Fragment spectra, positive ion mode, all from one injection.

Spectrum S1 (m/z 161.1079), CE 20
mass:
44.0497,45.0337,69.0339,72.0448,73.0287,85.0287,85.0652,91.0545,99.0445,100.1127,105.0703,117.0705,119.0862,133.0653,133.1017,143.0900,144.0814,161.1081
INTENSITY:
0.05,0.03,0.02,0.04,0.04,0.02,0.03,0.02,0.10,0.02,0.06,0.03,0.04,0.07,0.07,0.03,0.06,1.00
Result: Likely formula C10H12N2 ([M+H]+, ion C10H13N2+).

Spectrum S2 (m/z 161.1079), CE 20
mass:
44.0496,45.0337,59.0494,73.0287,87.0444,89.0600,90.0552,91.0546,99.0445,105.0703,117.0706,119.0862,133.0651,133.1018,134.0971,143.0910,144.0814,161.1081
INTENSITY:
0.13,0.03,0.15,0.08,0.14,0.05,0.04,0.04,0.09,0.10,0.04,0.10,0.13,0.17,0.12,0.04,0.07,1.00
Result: Composition C10H13N2+; not identified further.

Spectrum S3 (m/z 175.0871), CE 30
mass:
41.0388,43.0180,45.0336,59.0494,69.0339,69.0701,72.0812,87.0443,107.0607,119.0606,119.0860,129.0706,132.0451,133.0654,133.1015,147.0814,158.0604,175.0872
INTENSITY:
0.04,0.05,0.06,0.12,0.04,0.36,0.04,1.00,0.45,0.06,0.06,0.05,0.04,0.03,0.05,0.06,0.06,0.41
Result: Tentative composition C10H11N2O+.

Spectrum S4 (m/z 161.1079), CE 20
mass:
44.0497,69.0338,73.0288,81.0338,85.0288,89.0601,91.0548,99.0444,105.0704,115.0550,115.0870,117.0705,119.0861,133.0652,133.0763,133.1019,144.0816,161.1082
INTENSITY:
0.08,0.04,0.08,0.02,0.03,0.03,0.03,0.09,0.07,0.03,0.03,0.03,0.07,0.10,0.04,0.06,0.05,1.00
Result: Likely formula C10H12N2 ([M+H]+, ion C10H13N2+).

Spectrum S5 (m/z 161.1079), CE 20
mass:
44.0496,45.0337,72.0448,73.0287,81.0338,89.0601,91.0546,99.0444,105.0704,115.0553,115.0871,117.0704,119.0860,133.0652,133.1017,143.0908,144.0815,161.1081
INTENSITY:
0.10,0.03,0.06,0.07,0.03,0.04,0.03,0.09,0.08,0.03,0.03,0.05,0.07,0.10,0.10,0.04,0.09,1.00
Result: Likely formula C10H12N2 ([M+H]+, ion C10H13N2+).

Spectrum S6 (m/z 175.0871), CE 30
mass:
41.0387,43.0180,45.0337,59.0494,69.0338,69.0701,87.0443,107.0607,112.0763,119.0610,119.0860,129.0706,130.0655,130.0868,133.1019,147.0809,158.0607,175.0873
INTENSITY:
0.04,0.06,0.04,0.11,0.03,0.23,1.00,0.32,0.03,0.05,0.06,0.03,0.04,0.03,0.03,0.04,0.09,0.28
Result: Tentative composition C10H11N2O+.

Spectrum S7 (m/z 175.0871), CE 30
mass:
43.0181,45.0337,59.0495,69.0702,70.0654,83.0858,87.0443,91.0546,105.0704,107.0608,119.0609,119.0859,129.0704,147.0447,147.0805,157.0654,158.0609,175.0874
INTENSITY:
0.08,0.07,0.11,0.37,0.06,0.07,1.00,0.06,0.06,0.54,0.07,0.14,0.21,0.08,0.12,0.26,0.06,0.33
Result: Tentative composition C10H11N2O+.

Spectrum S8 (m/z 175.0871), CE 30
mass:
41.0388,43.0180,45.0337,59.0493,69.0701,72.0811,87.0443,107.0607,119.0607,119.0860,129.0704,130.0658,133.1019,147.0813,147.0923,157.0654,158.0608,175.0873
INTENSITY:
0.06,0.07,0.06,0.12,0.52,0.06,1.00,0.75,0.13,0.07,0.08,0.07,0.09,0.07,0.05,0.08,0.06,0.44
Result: Tentative composition C10H11N2O+.

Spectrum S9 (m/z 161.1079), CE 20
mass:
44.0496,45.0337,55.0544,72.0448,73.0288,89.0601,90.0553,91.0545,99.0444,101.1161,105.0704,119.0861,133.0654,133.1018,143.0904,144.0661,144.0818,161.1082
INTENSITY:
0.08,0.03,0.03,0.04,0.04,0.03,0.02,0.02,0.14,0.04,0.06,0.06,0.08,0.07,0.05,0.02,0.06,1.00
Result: Likely formula C10H12N2 ([M+H]+, ion C10H13N2+).

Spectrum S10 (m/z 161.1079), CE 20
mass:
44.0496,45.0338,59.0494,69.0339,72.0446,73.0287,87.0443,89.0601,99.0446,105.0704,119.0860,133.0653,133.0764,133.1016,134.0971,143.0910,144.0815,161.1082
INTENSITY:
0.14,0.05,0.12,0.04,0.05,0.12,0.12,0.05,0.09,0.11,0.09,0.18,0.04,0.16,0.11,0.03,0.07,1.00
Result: Composition C10H13N2+; not identified further.

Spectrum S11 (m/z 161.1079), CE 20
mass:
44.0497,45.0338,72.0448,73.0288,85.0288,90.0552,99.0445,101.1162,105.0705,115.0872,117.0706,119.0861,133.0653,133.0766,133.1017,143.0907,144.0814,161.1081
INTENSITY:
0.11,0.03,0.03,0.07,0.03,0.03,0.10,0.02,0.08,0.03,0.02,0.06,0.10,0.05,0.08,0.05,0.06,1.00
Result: Composition C10H13N2+; not identified further. This scan alone may not settle the call.

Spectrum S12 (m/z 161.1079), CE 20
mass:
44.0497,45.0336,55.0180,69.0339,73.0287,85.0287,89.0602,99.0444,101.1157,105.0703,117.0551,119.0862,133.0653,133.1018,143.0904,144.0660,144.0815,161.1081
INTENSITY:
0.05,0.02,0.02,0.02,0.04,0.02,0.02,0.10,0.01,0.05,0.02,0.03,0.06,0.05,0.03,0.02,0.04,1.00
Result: Likely formula C10H12N2 ([M+H]+, ion C10H13N2+).

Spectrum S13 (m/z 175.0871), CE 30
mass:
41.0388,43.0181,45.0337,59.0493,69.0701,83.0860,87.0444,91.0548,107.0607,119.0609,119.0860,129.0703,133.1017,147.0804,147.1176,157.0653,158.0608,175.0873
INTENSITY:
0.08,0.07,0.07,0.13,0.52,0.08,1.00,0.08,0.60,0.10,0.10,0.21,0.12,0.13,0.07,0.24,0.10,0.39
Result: Tentative composition C10H11N2O+.

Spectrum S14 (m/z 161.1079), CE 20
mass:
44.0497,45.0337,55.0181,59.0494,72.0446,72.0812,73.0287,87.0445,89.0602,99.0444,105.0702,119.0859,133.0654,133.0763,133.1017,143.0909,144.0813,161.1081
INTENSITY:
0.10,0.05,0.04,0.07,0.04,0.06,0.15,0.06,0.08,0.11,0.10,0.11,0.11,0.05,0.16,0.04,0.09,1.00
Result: Likely formula C10H12N2 ([M+H]+, ion C10H13N2+).

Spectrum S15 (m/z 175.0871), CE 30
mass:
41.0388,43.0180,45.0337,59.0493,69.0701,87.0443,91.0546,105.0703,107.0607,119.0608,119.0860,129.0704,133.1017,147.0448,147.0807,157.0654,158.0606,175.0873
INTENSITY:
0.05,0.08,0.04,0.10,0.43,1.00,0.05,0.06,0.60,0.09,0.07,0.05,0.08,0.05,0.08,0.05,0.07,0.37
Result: Tentative composition C10H11N2O+.

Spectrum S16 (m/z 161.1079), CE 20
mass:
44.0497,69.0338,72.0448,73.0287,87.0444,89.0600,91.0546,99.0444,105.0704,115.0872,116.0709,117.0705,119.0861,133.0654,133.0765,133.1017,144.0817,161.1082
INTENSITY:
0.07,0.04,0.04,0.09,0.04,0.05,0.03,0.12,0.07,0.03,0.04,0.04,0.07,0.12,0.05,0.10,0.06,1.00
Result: Likely formula C10H12N2 ([M+H]+, ion C10H13N2+).

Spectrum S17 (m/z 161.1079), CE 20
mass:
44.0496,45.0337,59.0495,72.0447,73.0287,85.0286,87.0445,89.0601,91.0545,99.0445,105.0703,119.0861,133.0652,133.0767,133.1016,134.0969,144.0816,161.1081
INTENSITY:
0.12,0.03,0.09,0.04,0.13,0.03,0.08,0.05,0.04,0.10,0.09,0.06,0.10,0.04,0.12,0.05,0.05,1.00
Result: Tentative composition C10H13N2+.

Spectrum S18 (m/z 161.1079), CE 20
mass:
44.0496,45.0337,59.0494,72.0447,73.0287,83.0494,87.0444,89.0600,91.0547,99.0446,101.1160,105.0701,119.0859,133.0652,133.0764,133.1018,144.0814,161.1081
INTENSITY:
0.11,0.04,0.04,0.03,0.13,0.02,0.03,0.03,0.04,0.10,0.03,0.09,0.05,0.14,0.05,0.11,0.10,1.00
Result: Composition C10H13N2+; not identified further. This scan alone may not settle the call.

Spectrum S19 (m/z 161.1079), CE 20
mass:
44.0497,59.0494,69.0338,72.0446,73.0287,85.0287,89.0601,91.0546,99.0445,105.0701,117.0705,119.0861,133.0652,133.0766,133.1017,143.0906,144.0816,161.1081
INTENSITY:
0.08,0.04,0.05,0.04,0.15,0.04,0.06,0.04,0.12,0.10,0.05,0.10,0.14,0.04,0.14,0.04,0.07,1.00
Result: Likely formula C10H12N2 ([M+H]+, ion C10H13N2+).

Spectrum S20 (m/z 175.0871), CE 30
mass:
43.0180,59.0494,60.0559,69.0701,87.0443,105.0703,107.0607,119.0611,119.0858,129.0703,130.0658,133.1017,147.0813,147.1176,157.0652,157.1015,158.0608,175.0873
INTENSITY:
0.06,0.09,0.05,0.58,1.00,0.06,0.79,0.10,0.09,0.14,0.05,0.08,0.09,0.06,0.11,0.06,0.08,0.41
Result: Likely formula C10H10N2O ([M+H]+, ion C10H11N2O+).

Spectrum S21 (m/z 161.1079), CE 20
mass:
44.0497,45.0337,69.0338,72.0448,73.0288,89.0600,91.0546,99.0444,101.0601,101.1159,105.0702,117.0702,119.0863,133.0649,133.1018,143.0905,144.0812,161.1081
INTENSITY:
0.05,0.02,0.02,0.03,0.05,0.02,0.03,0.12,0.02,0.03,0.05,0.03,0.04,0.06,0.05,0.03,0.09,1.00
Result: Likely formula C10H12N2 ([M+H]+, ion C10H13N2+).

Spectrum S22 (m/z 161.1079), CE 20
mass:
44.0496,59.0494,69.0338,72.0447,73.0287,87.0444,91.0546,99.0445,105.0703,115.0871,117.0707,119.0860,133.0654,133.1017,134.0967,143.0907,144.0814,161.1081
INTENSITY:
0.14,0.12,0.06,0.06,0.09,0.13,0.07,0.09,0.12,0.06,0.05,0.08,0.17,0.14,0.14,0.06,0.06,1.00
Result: Tentative composition C10H13N2+.

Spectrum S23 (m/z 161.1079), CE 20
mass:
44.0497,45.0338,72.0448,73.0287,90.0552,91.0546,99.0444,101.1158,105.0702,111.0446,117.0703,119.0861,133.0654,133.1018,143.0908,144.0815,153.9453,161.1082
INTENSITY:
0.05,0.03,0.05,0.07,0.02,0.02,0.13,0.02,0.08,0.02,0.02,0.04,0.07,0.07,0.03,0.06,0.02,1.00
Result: Likely formula C10H12N2 ([M+H]+, ion C10H13N2+).

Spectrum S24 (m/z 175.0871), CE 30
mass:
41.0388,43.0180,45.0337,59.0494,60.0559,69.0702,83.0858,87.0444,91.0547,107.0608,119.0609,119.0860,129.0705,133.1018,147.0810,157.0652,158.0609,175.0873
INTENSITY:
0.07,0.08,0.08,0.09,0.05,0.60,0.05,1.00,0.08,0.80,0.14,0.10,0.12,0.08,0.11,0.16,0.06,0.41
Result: Tentative composition C10H11N2O+.

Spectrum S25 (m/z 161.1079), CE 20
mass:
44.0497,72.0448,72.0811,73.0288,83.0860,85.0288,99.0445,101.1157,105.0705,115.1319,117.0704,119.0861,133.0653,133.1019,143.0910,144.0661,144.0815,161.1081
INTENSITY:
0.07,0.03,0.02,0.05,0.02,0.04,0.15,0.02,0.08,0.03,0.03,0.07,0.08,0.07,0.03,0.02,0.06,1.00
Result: Likely formula C10H12N2 ([M+H]+, ion C10H13N2+).

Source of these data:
Mass spectrometer: Thermo Orbitrap Exploris 480
Study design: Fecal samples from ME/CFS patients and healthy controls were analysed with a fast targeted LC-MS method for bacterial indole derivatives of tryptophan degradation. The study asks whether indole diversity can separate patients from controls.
Material: feces
Clinical group: ME/CFS patient
Extract: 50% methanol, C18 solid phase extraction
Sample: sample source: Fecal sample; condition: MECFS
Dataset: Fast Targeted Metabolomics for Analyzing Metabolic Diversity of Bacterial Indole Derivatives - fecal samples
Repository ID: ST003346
